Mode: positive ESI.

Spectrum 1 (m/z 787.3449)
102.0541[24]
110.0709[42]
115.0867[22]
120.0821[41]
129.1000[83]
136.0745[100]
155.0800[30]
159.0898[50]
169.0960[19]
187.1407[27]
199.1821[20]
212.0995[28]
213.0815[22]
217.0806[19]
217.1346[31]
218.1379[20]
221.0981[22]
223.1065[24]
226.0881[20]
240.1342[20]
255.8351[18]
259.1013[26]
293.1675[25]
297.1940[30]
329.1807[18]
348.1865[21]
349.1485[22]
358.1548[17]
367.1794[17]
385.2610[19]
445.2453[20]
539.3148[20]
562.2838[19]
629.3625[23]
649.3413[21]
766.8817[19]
Fragments with one fitting formula: 115.0867 C5H11N2O+, 102.0541 C4H8NO2+. No confident formula. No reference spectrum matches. Eluted at 6.3 min.

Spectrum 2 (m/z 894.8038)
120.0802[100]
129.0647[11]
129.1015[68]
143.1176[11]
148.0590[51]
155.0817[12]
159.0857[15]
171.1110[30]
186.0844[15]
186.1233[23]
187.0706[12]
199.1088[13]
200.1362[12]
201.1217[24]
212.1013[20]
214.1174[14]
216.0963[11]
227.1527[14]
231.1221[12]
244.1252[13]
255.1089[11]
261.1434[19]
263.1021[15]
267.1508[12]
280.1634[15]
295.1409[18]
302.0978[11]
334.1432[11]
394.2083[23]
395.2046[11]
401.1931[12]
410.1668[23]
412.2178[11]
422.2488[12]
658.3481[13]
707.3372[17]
Fragments with one fitting formula: 143.1176 C7H15N2O+, 120.0802 C8H10N+. Commonly read as 120.0802 (phenylalanine immonium), though other structures fit. No confident formula. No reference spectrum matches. Eluted at 6.0 min.

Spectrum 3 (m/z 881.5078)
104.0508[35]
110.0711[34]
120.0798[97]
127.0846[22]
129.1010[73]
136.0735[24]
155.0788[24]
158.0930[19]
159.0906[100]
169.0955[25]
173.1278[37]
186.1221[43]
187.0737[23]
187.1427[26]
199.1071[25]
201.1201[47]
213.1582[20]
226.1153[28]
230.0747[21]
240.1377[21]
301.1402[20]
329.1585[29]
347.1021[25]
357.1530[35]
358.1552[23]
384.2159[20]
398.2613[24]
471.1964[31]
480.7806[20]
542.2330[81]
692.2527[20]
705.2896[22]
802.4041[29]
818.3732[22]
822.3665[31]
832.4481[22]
Fragments with one fitting formula: 120.0798 C8H10N+. Commonly read as 120.0798 (phenylalanine immonium), though other structures fit. No confident formula. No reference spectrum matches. Eluted at 6.0 min.

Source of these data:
Species: Homo sapiens
MS platform: maXis
Method: aqueous extract, maXis
Material: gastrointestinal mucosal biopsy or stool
Study: Human dataset
